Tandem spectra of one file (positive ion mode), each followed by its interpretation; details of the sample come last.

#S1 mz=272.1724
84.0795(14) C5H10N+;
86.0940(39);
116.0677(18);
120.0798(20) C8H10N+;
129.1022(36) C6H13N2O+;
139.0856(16) C7H11N2O+;
143.1171(18) C7H15N2O+;
157.0970(14) C7H13N2O2+;
175.1164(42);
272.1723(100) precursor
C11H22N5O3+; most likely C11H21N5O3 as [M+H]+. No structure assigned. Class: Carboxylic acids and derivatives. (p = 0.92). Observed at 1.9 min.

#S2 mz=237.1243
84.0794(8) C5H10N+;
86.0947(12);
120.0800(100) C8H10N+;
121.0825(8);
129.1017(12) C6H13N2O+;
147.1119(7);
175.1175(4);
201.1229(4);
219.1241(6);
237.1231(43) precursor
C12H17N2O3+; most likely C12H16N2O3 as [M+H]+. No structure assigned. A better scan would help confirm this. (p = 0.90). Observed at 1.7 min.

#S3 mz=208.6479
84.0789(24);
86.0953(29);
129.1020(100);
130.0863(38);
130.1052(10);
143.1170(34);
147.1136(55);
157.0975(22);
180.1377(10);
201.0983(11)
Not annotated. Observed at 1.7 min.

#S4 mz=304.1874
86.0945(46);
116.0713(17) C5H10NO2+;
120.0803(16) C8H10N+;
129.1014(20) C6H13N2O+;
159.1132(94) C7H15N2O2+;
185.1650(27) C10H21N2O+;
187.1081(100) C8H15N2O3+;
188.1130(18);
213.1592(27) C11H21N2O2+ loss of C2H5NO3;
304.1866(35) precursor
C13H26N3O5+; most likely C13H25N3O5 as [M+H]+. No structure assigned. (p = 0.80). Observed at 1.8 min.

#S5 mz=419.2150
86.0954(37) C5H12N+;
132.1012(32) C6H14NO2+;
203.1382(36) C9H19N2O3+;
217.0833(45) C11H11N3O2+•;
219.1341(80) C9H19N2O4+;
288.1200(52);
302.1369(36);
401.2060(35);
417.2365(60);
419.2151(100) precursor
C17H31N4O8+; most likely C17H30N4O8 as [M+H]+. No structure assigned. (p = 0.79). Observed at 1.9 min.

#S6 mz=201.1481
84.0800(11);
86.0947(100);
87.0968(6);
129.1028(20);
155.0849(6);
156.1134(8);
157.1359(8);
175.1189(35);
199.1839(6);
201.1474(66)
By mass alone: 129.1028 C6H13N2O+. Observed at 1.7 min.

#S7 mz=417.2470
86.0950(10);
158.0932(4);
173.1289(3) C8H17N2O2+;
175.1197(12);
187.1070(5) C8H15N2O3+;
197.1308(3);
215.1401(5) C10H19N2O3+;
271.1777(6);
415.2270(3);
417.2468(100) precursor
C17H33N6O6+; most likely C17H32N6O6 as [M+H]+. No structure assigned. Class: Polypeptides. (p = 0.76). Observed at 1.8 min.
Candidates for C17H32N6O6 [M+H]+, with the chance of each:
- 0.08 glutamylleucylarginine, CC(C)CC(NC(=O)C(N)CCC(=O)O)C(=O)NC(CCCN=C(N)N)C(=O)O
- 0.04 CC(C)CC(NC(=O)CCC(N)C(=O)O)C(=O)NC(CCCN=C(N)N)C(=O)O
- 0.03 CC(=O)OCC(N)C(=O)NC(CC(C)C)C(=O)NC(CCCN=C(N)N)C(=O)O (in silico)
- 0.85 something else

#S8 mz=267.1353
84.0789(10);
86.0952(100) C5H12N+;
120.0798(34) C8H10N+;
129.1012(16) C6H13N2O+;
136.0745(11) C8H10NO+;
166.0869(35) C9H12NO2+;
175.1193(33);
199.1809(21);
249.1223(12) C13H17N2O3+ loss of H2O;
267.1353(65) precursor
Tentative composition C13H19N2O4+. (p = 0.58). Observed at 1.9 min.
Candidates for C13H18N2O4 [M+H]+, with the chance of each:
- 0.30 H-Thr-Phe-OH, CC(O)C(N)C(=O)NC(Cc1ccccc1)C(=O)O
- 0.70 something else

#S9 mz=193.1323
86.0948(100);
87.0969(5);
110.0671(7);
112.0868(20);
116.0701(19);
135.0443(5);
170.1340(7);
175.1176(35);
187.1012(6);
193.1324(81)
Tentative composition C11H17N2O+. A better scan would help confirm this. Much of the strong signal is not assigned to this ion. Observed at 1.7 min.

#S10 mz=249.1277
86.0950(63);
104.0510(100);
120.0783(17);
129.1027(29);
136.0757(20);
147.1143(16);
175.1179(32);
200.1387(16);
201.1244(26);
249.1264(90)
Tentative composition C10H21N2O3S+. A better scan would help confirm this. Observed at 1.7 min.

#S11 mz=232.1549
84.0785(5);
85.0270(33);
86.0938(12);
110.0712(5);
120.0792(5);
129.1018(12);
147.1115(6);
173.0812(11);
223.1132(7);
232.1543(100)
Composition C11H22NO4+; not identified further. Observed at 1.7 min.

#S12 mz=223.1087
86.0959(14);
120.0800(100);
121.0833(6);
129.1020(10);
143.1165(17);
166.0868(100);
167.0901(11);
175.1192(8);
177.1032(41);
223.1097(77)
Mass differences fit CH2O2 to 177.1032. By mass alone: 120.0800 C8H10N+, 86.0959 C5H12N+. Observed at 1.8 min.

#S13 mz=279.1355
84.0779(20);
86.0946(56);
116.0695(71) C5H10NO2+;
120.0798(46) C8H10N+;
129.1028(30) C6H13N2O+;
136.0764(100) C8H10NO+;
147.1117(28) C6H15N2O2+;
177.1033(30);
200.0727(24);
279.1351(70) precursor
[M+H]+ of C14H18N2O4; a weak lead is tyrosyl-proline, NC(Cc1ccc(O)cc1)C(=O)N1CCCC1C(=O)O or something close to it. Class: Carboxylic acids and derivatives. (p = 0.65). Observed at 1.8 min.
Candidates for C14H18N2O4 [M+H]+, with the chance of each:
- 0.65 tyrosyl-proline, NC(Cc1ccc(O)cc1)C(=O)N1CCCC1C(=O)O
- 0.35 something else

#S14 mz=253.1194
84.0793(13);
86.0943(48);
120.0796(43) C8H10N+;
129.1025(14) C6H13N2O+;
147.1130(16);
166.0860(59) C9H12NO2+ loss of C3H5NO2;
167.0913(8);
207.1135(19) C11H15N2O2+ loss of CH2O2;
235.1081(10) C12H15N2O3+ loss of H2O;
253.1191(100) precursor
[M+H]+ of C12H16N2O4; probably Ser-phe, NC(CO)C(=O)NC(Cc1ccccc1)C(=O)O or a near isomer. (p = 0.73). Observed at 1.7 min.
Candidates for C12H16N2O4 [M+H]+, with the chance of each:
- 0.73 Ser-phe, NC(CO)C(=O)NC(Cc1ccccc1)C(=O)O
- 0.27 something else

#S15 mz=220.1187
86.0951(9) C5H12N+;
90.0537(21) C3H8NO2+;
116.0692(4) C5H10NO2+;
120.0803(15) C8H10N+;
173.1282(7);
175.1206(7);
177.1030(5);
184.0970(12) C9H14NO3+ loss of 2 H2O;
202.1075(14) C9H16NO4+ loss of H2O;
220.1188(100) precursor
[M+H]+ of C9H17NO5; best candidate, uncertain: pantothenic acid, CC(C)(CO)C(O)C(=O)NCCC(=O)O. (p = 0.58). Observed at 1.7 min.
Candidates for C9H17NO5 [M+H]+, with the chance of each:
- 0.58 pantothenic acid, CC(C)(CO)C(O)C(=O)NCCC(=O)O
- 0.05 2-[(2,4-dihydroxy-3,3-dimethylbutanoyl)amino]propanoic acid, CC(NC(=O)C(O)C(C)(C)CO)C(=O)O
- 0.37 something else

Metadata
Organism: Mus musculus
MS platform: maXis
Preparation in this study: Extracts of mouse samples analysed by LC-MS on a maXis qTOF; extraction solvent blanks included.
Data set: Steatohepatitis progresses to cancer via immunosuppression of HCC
Tags: HCC, NAFLD, NASH
MassIVE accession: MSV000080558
